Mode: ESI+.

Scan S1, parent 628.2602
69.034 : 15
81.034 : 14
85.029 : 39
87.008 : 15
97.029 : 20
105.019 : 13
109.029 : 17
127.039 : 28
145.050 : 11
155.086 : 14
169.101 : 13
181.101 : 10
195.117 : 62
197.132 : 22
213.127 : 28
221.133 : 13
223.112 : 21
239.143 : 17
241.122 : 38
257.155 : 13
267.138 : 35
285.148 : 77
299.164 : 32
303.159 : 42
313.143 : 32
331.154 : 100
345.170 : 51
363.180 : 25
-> Tentative composition C29H42NO14+. Confidence 0.89. Collision energy 27.5.
Peak assignments: 69.034 C4H5O+; 81.034 C5H5O+; 85.029 C4H5O2+; 87.008 C3H3O3+; 97.029 C5H5O2+; 105.019 C3H5O4+; 109.029 C6H5O2+; 127.039 C6H7O3+; 145.050 C6H9O4+; 155.086 C12H11+; 169.101 C13H13+; 181.101 C14H13+; 195.117 C15H15+; 197.132 C15H17+; 213.127 C15H17O+; 221.133 C17H17+; 223.112 C16H15O+; 239.143 C17H19O+; 241.122 C16H17O2+; 257.155 C17H21O2+; 267.138 C18H19O2+; 285.148 C18H21O3+; 299.164 C19H23O3+; 303.159 C18H23O4+; 313.143 C19H21O4+; 331.154 C19H23O5+; 345.170 C20H25O5+; 363.180 C20H27O6+

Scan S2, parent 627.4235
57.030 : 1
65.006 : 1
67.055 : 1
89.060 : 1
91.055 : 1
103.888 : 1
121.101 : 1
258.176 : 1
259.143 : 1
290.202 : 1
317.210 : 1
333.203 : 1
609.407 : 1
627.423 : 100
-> Tentative composition C36H60NaO7+. Confidence 0.85. Collision energy 27.5.
Candidates for C36H60O7 [M+Na]+, with the chance of each: C=C(CCC(C)C1C(O)CC2(C)C3C(O)CC4C(C)(C)C(OC5OCC(O)C(O)C5O)CCC45CC35CCC12C)C(C)C (17%); C=C(CCC(C)C1C(O)CC2(C)C3CC(O)C4C(C)(C)C(OC5OCC(O)C(O)C5O)CCC45CC35CCC12C)C(C)C (13%); none of these (70%)
Peak assignments: 67.055 C5H7+; 91.055 C7H7+; 121.101 C9H13+; 317.210 C18H30NaO3+; 333.203 C18H30NaO4+; 627.423 C36H60NaO7+ (precursor)

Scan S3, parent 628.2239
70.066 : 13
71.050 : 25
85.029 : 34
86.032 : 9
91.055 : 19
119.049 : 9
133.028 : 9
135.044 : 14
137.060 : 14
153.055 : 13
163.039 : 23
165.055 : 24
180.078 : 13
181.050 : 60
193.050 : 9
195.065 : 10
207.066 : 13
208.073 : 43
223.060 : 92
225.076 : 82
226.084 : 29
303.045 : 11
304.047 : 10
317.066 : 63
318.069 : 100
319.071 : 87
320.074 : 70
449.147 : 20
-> Composition C28H38NO15+; not identified further. Confidence 0.91. Collision energy 27.5.
Peak assignments: 71.050 C4H7O+; 85.029 C4H5O2+; 91.055 C7H7+; 119.049 C8H7O+; 133.028 C8H5O2+; 135.044 C8H7O2+; 137.060 C8H9O2+; 153.055 C8H9O3+; 163.039 C9H7O3+; 165.055 C9H9O3+; 180.078 C10H12O3+•; 181.050 C9H9O4+; 193.050 C10H9O4+; 195.065 C10H11O4+; 207.066 C11H11O4+; 208.073 C11H12O4+•; 223.060 C11H11O5+; 225.076 C11H13O5+; 226.084 C11H14O5+•; 317.066 C16H13O7+; 320.074 C12H16O10+•; 449.147 C25H23NO7+•

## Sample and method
Species named by the depositors: Stemona japonica
Instrument: Q Exactive
Dataset: Reference metabolome of Stemona japonica, several tissues, redundant spectra removed
